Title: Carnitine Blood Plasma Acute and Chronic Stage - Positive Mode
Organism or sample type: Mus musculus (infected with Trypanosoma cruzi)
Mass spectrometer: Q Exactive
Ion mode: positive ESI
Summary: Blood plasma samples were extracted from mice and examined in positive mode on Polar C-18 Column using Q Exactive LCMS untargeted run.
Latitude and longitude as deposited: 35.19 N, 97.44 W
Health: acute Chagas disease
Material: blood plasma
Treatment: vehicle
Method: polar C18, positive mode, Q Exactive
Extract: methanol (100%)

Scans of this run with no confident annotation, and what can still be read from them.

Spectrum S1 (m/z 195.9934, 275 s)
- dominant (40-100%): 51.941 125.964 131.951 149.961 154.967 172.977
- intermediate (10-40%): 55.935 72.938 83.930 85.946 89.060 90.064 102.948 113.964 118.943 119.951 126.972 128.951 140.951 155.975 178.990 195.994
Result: Reads as inorganic or metal-containing ion. Confidence 0.80.

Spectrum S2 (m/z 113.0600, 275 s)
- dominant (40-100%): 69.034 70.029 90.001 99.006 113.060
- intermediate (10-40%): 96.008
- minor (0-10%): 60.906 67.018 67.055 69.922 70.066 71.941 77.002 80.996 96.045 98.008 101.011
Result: Composition C6H9O2+; not identified further. A better scan would help confirm this.

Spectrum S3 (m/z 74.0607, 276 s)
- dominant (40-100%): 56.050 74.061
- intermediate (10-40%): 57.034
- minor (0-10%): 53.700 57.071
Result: Tentative composition C3H8NO+. Confidence 0.89.
Ranked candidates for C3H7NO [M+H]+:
- 2-aminoprop-2-en-1-ol, C=C(N)CO, p=15%
- N-Methylacetamide, CNC(C)=O, p=11%
- Propanamide, CCC(N)=O, p=9%
- 3-aminoprop-2-en-1-ol, NC=CCO, p=8%
- Aminoacetone, CC(=O)CN, p=7%
- none of these, p=50%
Peak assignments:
- 74.061 C3H8NO+ (precursor)
- 57.034 C3H5O+ loss of NH3
- 56.050 C3H6N+ loss of H2O

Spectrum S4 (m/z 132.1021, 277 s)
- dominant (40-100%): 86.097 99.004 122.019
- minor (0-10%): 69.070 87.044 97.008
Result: Likely formula C6H13NO2 ([M+H]+, ion C6H14NO2+). Some main peaks are unassigned, so the spectrum may be mixed.

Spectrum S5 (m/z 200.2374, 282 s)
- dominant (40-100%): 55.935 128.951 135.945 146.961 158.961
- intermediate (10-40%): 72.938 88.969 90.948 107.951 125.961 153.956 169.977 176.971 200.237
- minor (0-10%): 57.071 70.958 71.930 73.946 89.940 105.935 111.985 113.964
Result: Tentative composition C13H30N+. This spectrum alone may not be enough to confirm it. Some main peaks are unassigned, so the spectrum may be mixed.

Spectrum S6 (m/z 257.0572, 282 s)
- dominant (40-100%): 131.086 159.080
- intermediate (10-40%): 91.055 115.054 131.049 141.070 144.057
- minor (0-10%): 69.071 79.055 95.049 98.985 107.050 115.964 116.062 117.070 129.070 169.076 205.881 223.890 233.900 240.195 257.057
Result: Tentative composition C11H14O5P+. Confidence 0.61.
Peak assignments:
- 257.057 C11H14O5P+ (precursor)
- 159.080 C11H11O+ loss of H3PO4
- 144.057 C10H8O+•
- 141.070 C11H9+
- 131.086 C10H11+
- 131.049 C9H7O+
- 129.070 C10H9+
- 117.070 C9H9+
- 115.054 C9H7+
- 107.050 C7H7O+
- 91.055 C7H7+

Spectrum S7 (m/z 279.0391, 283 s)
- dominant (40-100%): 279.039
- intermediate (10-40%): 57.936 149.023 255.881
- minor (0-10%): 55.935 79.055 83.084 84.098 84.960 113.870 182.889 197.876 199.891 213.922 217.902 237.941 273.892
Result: Reads as inorganic or metal-containing ion. Confidence 0.80.

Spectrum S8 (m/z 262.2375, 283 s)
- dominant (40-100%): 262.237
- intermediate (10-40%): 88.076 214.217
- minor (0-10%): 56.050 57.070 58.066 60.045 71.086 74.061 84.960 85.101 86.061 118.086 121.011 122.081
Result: Tentatively N,N-bis(2-hydroxyethyl)decan-1-amine oxide, CCCCCCCCCC[N+]([O-])(CCO)CCO or a related isomer (C14H31NO3, [M+H]+). Confidence 0.64.
Ranked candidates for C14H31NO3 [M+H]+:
- N,N-bis(2-hydroxyethyl)decan-1-amine oxide, CCCCCCCCCC[N+]([O-])(CCO)CCO, p=64%
- none of these, p=36%
Peak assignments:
- 262.237 C14H32NO3+ (precursor)
- 214.217 C13H28NO+ loss of CH4O2
- 122.081 C4H12NO3+
- 118.086 C5H12NO2+
- 88.076 C4H10NO+
- 74.061 C3H8NO+
- 58.066 C3H8N+
- 57.070 C4H9+
- 56.050 C3H6N+

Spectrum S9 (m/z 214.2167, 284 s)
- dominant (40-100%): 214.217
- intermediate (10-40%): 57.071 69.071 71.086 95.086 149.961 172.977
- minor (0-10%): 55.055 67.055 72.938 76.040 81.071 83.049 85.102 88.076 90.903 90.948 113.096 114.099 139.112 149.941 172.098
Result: Likely formula C13H27NO ([M+H]+, ion C13H28NO+). Confidence 0.89.
Ranked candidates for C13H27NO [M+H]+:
- N-methyldodecanamide, CCCCCCCCCCCC(=O)NC, p=11%
- Tridecanamide, CCCCCCCCCCCCC(N)=O, p=8%
- N,N-dimethylundecanamide, CCCCCCCCCCC(=O)N(C)C, p=4%
- none of these, p=77%
Peak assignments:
- 214.217 C13H28NO+ (precursor)
- 113.096 C7H13O+
- 95.086 C7H11+
- 88.076 C4H10NO+
- 85.102 C6H13+
- 83.049 C5H7O+
- 81.071 C6H9+
- 71.086 C5H11+
- 69.071 C5H9+
- 67.055 C5H7+
- 57.071 C4H9+
- 55.055 C4H7+

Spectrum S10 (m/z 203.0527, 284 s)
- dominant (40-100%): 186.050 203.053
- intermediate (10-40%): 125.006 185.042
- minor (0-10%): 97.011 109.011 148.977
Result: [M+H]+ of C12H10OS; best candidate, uncertain: Diphenylsulfoxide, [O-][S+](c1ccccc1)c1ccccc1. Class: Benzene and substituted derivatives. Confidence 0.66.
Ranked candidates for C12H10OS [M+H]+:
- Diphenylsulfoxide, [O-][S+](c1ccccc1)c1ccccc1, p=66%
- none of these, p=34%
Peak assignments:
- 203.053 C12H11OS+ (precursor)
- 186.050 C12H10S+•
- 185.042 C12H9S+ loss of H2O
- 125.006 C6H5OS+ loss of C6H6
- 109.011 C6H5S+ loss of C6H6O
- 97.011 C5H5S+

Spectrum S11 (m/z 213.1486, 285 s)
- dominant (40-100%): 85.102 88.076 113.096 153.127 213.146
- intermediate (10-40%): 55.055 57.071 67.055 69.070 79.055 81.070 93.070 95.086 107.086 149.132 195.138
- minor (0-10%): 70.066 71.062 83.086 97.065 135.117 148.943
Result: Neutral losses: H2O to 195.138, C2H4O2 to 153.127, CH2O2 + H2O to 149.132. Fragments with one fitting formula: 149.132 C11H17+, 135.117 C10H15+, 113.096 C7H13O+, 107.086 C8H11+, 97.065 C6H9O+, 95.086 C7H11+, 93.070 C7H9+, 85.102 C6H13+, 83.086 C6H11+, 81.070 C6H9+, 79.055 C6H7+, 69.070 C5H9+, 67.055 C5H7+, 57.071 C4H9+, 55.055 C4H7+. No formula scored well. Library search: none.

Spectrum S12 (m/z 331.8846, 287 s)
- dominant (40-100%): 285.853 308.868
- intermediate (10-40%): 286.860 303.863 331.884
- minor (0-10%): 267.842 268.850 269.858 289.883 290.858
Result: Reads as inorganic or metal-containing ion. Confidence 0.80.

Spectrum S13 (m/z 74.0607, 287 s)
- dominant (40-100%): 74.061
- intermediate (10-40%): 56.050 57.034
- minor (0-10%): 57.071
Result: Tentative composition C3H8NO+. Confidence 0.89.
Ranked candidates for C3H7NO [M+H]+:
- 2-aminoprop-2-en-1-ol, C=C(N)CO, p=15%
- N-Methylacetamide, CNC(C)=O, p=11%
- Propanamide, CCC(N)=O, p=9%
- 3-aminoprop-2-en-1-ol, NC=CCO, p=8%
- Aminoacetone, CC(=O)CN, p=7%
- none of these, p=50%
Peak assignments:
- 74.061 C3H8NO+ (precursor)
- 57.034 C3H5O+ loss of NH3
- 56.050 C3H6N+ loss of H2O

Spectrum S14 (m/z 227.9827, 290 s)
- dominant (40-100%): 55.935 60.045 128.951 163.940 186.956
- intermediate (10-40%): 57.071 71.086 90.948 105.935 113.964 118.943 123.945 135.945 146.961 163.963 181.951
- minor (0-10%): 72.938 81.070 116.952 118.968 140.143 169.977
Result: Reads as inorganic or metal-containing ion. Confidence 0.80.

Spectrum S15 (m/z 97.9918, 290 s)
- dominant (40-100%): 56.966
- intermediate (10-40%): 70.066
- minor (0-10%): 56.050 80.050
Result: Reads as inorganic or metal-containing ion. Confidence 0.80.
